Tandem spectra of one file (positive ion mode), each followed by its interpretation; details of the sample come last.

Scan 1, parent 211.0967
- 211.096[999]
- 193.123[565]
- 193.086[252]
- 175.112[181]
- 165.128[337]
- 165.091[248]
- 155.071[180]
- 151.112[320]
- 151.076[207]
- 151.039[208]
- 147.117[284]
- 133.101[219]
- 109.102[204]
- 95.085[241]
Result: Composition C11H15O4+; not identified further. Elutes at 6.0 min.
Peaks:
  95.085 = C7H11+
  109.102 = C8H13+
  133.101 = C10H13+ (loss of CH2O4)
  151.039 = C8H7O3+ (loss of C3H8O)
  151.076 = C9H11O2+ (loss of C2H4O2)
  155.071 = C8H11O3+ (loss of C3H4O)
  165.091 = C10H13O2+ (loss of CH2O2)
  193.086 = C11H13O3+ (loss of H2O)
  211.096 = C11H15O4+ precursor

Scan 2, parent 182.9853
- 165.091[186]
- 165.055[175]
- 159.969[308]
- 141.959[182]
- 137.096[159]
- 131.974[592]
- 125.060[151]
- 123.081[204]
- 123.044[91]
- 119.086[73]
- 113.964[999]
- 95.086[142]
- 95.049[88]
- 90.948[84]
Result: Likely inorganic or metal-containing ion. This scan alone may not settle the call. Elutes at 6.1 min.

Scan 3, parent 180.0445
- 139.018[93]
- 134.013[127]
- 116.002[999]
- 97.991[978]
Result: Probably not a sample metabolite as such: calcium adduct ion, CaC6H10N3O+. Elutes at 6.2 min.

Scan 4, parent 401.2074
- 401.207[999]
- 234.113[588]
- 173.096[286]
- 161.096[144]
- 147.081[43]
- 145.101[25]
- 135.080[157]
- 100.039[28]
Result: C22H29N2O5+; most likely C22H28N2O5 as [M+H]+. No structure assigned. Elutes at 6.3 min.
Peaks:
  100.039 = C4H6NO2+
  135.080 = C9H11O+
  145.101 = C11H13+
  147.081 = C10H11O+
  161.096 = C11H13O+
  173.096 = C12H13O+
  234.113 = C13H16NO3+
  401.207 = C22H29N2O5+ precursor
Chance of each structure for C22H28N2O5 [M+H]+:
  20% CC(Cc1ccc(OCC2CNC(=O)O2)cc1)NCC(O)COc1ccccc1 (in silico)
  80% not listed

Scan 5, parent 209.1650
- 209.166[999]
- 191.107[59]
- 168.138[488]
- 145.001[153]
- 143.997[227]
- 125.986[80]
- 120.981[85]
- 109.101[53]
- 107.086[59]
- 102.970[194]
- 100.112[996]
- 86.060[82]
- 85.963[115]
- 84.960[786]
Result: Composition C12H21N2O+; not identified further. This scan alone may not settle the call. Elutes at 6.3 min.
Peaks:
  86.060 = C4H8NO+
  100.112 = C6H14N+
  107.086 = C8H11+
  109.101 = C8H13+
  168.138 = C10H18NO+ (loss of C2H3N)
  209.166 = C12H21N2O+ precursor

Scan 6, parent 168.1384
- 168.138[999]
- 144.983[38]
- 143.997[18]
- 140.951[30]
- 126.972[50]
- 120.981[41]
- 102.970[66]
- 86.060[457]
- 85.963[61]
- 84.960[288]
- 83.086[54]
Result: C10H18NO+; most likely C10H17NO as [M+H]+. No structure assigned. Elutes at 6.4 min.
Peaks:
  83.086 = C6H11+ (loss of C4H7NO)
  86.060 = C4H8NO+ (loss of C6H10)
  168.138 = C10H18NO+ precursor
Chance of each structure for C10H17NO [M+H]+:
  11% 1-Cyclohexylpyrrolidin-2-one, O=C1CCCN1C1CCCCC1
  89% not listed

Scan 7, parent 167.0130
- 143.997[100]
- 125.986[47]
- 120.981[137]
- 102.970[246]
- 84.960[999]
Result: Likely inorganic or metal-containing ion. Elutes at 6.4 min.

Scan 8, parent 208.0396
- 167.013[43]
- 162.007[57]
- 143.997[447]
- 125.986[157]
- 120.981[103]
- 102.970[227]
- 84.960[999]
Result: Probably not a sample metabolite as such: calcium adduct ion, CaC7H10N3O2+. Elutes at 6.5 min.

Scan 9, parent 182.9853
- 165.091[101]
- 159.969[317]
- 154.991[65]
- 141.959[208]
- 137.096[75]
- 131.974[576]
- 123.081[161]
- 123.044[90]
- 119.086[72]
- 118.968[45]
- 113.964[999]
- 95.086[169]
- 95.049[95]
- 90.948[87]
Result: Likely inorganic or metal-containing ion. This scan alone may not settle the call. Elutes at 6.6 min.

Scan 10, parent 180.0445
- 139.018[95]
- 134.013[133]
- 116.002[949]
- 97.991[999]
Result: Probably not a sample metabolite as such: calcium adduct ion, CaC6H10N3O+. Elutes at 6.6 min.

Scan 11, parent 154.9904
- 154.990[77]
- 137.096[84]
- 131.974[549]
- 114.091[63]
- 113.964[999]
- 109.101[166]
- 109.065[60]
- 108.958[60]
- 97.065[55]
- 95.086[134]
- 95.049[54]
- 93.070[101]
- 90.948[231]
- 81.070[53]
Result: Probably not a sample metabolite as such: iron adduct ion, FeC4H7N2O+. Elutes at 6.7 min.

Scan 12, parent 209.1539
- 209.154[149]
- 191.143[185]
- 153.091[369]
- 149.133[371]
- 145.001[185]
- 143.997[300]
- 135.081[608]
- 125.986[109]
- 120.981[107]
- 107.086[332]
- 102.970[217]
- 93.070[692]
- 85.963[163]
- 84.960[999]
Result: Composition C13H21O2+; not identified further. Elutes at 6.7 min.
Peaks:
  93.070 = C7H9+
  107.086 = C8H11+
  135.081 = C9H11O+ (loss of C4H10O)
  149.133 = C11H17+ (loss of C2H4O2)
  153.091 = C9H13O2+ (loss of C4H8)
  191.143 = C13H19O+ (loss of H2O)
  209.154 = C13H21O2+ precursor
Chance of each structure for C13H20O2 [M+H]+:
  7% CC(=O)C=CC12OC1(C)CCCC2(C)C
  5% 6-butoxy-8-methylbicyclo[4.2.0]oct-2-en-7-one, CCCCOC12CCC=CC1C(C)C2=O
  88% not listed

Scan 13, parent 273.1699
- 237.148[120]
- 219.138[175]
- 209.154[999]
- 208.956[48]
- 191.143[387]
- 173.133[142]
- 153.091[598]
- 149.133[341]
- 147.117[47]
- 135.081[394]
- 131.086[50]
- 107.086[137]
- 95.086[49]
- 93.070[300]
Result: C14H25O5+; most likely C14H24O5 as [M+H]+. No structure assigned. Elutes at 6.8 min.
Peaks:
  93.070 = C7H9+
  95.086 = C7H11+
  107.086 = C8H11+
  131.086 = C10H11+
  135.081 = C9H11O+
  147.117 = C11H15+
  149.133 = C11H17+
  153.091 = C9H13O2+
  173.133 = C13H17+
  191.143 = C13H19O+ (loss of CH6O4)
  209.154 = C13H21O2+ (loss of CH2O2 + H2O)
  219.138 = C14H19O2+ (loss of 3 H2O)
  237.148 = C14H21O3+ (loss of 2 H2O)

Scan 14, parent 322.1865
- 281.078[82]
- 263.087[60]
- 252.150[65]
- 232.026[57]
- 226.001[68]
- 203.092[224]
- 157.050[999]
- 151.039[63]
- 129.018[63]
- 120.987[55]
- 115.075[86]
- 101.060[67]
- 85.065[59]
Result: Best ion formula, uncertain: C14H28NO7+. Elutes at 6.8 min.
Peaks:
  85.065 = C5H9O+
  101.060 = C5H9O2+
  115.075 = C6H11O2+
  129.018 = C5H5O4+
  151.039 = C8H7O3+
  157.050 = C7H9O4+
  203.092 = C9H15O5+

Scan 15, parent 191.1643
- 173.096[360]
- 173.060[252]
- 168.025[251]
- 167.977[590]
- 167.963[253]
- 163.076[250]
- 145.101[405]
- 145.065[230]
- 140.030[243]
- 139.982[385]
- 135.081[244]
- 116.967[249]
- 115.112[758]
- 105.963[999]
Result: Best ion formula, uncertain: C10H23O3+. Elutes at 6.8 min.

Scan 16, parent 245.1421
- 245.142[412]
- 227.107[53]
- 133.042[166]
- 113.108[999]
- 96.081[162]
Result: Fragments with one fitting formula: 113.108 C6H13N2+, 96.081 C6H10N+. Elutes at 6.9 min.

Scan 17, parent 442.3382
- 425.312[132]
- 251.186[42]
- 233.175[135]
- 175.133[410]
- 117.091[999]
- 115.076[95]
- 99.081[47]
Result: [M+NH4]+ of C21H44O8; best candidate, uncertain: PPG (7), CC(O)COC(C)COC(C)COC(C)COC(C)COC(C)COC(C)CO. Elutes at 7.0 min.
Peaks:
  99.081 = C6H11O+
  115.076 = C6H11O2+
  117.091 = C6H13O2+
  175.133 = C9H19O3+
  233.175 = C12H25O4+
  251.186 = C12H27O5+
  425.312 = C21H45O8+ (loss of NH3)
Chance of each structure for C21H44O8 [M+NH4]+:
  67% PPG (7), CC(O)COC(C)COC(C)COC(C)COC(C)COC(C)COC(C)CO
  4% CC(O)COCC(C)OCC(C)OCC(C)OCC(C)OCC(C)OCC(C)O
  29% not listed

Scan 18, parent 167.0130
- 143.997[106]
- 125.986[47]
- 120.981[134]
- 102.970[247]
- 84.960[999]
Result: Likely inorganic or metal-containing ion. Elutes at 7.0 min.

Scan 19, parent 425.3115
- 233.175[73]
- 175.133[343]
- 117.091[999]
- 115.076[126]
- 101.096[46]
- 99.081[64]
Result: [M+H]+ of C21H44O8; best candidate, uncertain: PPG (7), CC(O)COC(C)COC(C)COC(C)COC(C)COC(C)COC(C)CO. Elutes at 7.0 min.
Peaks:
  99.081 = C6H11O+
  101.096 = C6H13O+
  115.076 = C6H11O2+
  117.091 = C6H13O2+
  175.133 = C9H19O3+
  233.175 = C12H25O4+
Chance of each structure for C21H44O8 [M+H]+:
  57% PPG (7), CC(O)COC(C)COC(C)COC(C)COC(C)COC(C)COC(C)CO
  7% CC(O)COCC(C)OCC(C)OCC(C)OCC(C)OCC(C)OCC(C)O
  6% OCCCOCCCOCCCOCCCOCCCOCCCOCCCO
  30% not listed

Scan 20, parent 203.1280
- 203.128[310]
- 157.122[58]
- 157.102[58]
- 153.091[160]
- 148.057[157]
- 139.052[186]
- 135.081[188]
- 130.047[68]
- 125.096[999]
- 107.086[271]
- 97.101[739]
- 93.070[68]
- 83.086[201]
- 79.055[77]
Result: Tentatively COC(=O)CCCCCCCC(=O)O or a related isomer (C10H18O4, [M+H]+). Elutes at 7.1 min.
Peaks:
  79.055 = C6H7+
  83.086 = C6H11+
  93.070 = C7H9+
  97.101 = C7H13+
  107.086 = C8H11+ (loss of C2H8O4)
  125.096 = C8H13O+ (loss of C2H6O3)
  135.081 = C9H11O+ (loss of CH8O3)
  153.091 = C9H13O2+ (loss of CH6O2)
  157.122 = C9H17O2+ (loss of CH2O2)
  203.128 = C10H19O4+ precursor
Chance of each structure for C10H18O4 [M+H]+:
  37% COC(=O)CCCCCCCC(=O)O
  9% Sebacic acid, O=C(O)CCCCCCCCC(=O)O
  54% not listed

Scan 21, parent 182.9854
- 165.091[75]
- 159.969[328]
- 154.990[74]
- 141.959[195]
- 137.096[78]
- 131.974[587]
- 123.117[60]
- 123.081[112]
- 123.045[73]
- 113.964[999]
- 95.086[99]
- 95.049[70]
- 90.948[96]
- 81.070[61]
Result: Probably not a sample metabolite as such: iron adduct ion, FeC5H7N2O2+. This scan alone may not settle the call. Elutes at 7.1 min.

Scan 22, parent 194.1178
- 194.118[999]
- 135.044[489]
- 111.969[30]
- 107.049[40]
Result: Tentatively (4-carboxyphenyl)methyl-trimethylazanium, C[N+](C)(C)Cc1ccc(C(=O)O)cc1 or a related isomer (C11H16NO2, [M]+). Elutes at 7.2 min.
Peaks:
  107.049 = C7H7O+ (loss of C4H9NO)
  135.044 = C8H7O2+ (loss of C3H9N)
  194.118 = C11H16NO2+ precursor
Chance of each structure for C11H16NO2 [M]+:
  34% (4-carboxyphenyl)methyl-trimethylazanium, C[N+](C)(C)Cc1ccc(C(=O)O)cc1
  6% (3-carboxyphenyl)methyl-trimethylazanium, C[N+](C)(C)Cc1cccc(C(=O)O)c1
  60% not listed

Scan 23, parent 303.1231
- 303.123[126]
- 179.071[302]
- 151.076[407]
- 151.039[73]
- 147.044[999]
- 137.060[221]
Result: Tentatively 1,2-bis(4-hydroxy-3-methoxyphenyl)propan-1-one, COc1cc(C(=O)C(C)c2ccc(O)c(OC)c2)ccc1O or a related isomer (C17H18O5, [M+H]+). Elutes at 7.2 min.
Peaks:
  137.060 = C8H9O2+
  147.044 = C9H7O2+
  151.039 = C8H7O3+
  151.076 = C9H11O2+
  179.071 = C10H11O3+
  303.123 = C17H19O5+ precursor
Chance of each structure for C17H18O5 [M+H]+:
  35% 1,2-bis(4-hydroxy-3-methoxyphenyl)propan-1-one, COc1cc(C(=O)C(C)c2ccc(O)c(OC)c2)ccc1O
  5% 2-methoxy-5-[1-(6-methoxy-1,3-benzodioxol-5-yl)ethyl]phenol, COc1ccc(C(C)c2cc3c(cc2OC)OCO3)cc1O
  60% not listed

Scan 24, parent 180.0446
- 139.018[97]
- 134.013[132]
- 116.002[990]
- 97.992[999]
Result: Probably not a sample metabolite as such: calcium adduct ion, CaC6H10N3O+. Elutes at 7.2 min.

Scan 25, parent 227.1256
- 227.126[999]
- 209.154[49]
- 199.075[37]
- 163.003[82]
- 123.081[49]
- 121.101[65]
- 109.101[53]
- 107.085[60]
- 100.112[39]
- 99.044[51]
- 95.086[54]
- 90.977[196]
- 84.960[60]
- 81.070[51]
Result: C10H20NaO4+; most likely C10H20O4 as [M+Na]+. No structure assigned. This scan alone may not settle the call. Elutes at 7.2 min.
Peaks:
  81.070 = C6H9+
  95.086 = C7H11+
  99.044 = C5H7O2+
  107.085 = C8H11+
  109.101 = C8H13+
  121.101 = C9H13+
  123.081 = C8H11O+
  227.126 = C10H20NaO4+ precursor

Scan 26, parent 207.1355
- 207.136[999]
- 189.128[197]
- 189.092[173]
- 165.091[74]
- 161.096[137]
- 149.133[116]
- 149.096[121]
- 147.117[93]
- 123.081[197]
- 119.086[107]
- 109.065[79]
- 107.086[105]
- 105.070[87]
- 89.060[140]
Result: Composition C11H20NaO2+; not identified further. This ion alone may not settle the call. Elutes at 7.3 min.
Peaks:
  105.070 = C8H9+
  107.086 = C8H11+
  109.065 = C7H9O+ (loss of C4H11NaO)
  119.086 = C9H11+ (loss of C2H9NaO2)
  123.081 = C8H11O+ (loss of C3H9NaO)
  147.117 = C11H15+ (loss of H5NaO2)
  149.133 = C11H17+ (loss of H3NaO2)
  207.136 = C11H20NaO2+ precursor

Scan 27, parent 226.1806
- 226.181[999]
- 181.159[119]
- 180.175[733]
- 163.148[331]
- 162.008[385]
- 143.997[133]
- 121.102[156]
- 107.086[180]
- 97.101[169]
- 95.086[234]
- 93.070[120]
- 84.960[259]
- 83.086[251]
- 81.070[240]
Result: Best ion formula, uncertain: C13H24NO2+. Elutes at 7.4 min.
Peaks:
  81.070 = C6H9+
  83.086 = C6H11+
  93.070 = C7H9+
  95.086 = C7H11+
  97.101 = C7H13+
  107.086 = C8H11+
  121.102 = C9H13+
  163.148 = C12H19+ (loss of CH5NO2)
  180.175 = C12H22N+ (loss of CH2O2)
  181.159 = C12H21O+ (loss of CH3NO)
  226.181 = C13H24NO2+ precursor

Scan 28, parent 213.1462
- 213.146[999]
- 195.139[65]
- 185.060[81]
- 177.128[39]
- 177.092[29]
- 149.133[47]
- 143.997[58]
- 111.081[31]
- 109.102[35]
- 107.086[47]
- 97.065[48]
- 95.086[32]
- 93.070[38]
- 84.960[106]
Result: Composition C10H22NaO3+; not identified further. This ion alone may not settle the call. Elutes at 7.4 min.

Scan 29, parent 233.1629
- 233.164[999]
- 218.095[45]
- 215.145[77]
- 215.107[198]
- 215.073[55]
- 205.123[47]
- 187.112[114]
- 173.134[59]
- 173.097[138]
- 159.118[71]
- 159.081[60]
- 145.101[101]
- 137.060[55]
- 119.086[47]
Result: Composition C12H22N2NaO+; not identified further. This ion alone may not settle the call. Elutes at 7.5 min.

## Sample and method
Source given for the study: environmental samples
Mass spectrometer: Q Exactive
Material: aerosol filter extract
Dataset: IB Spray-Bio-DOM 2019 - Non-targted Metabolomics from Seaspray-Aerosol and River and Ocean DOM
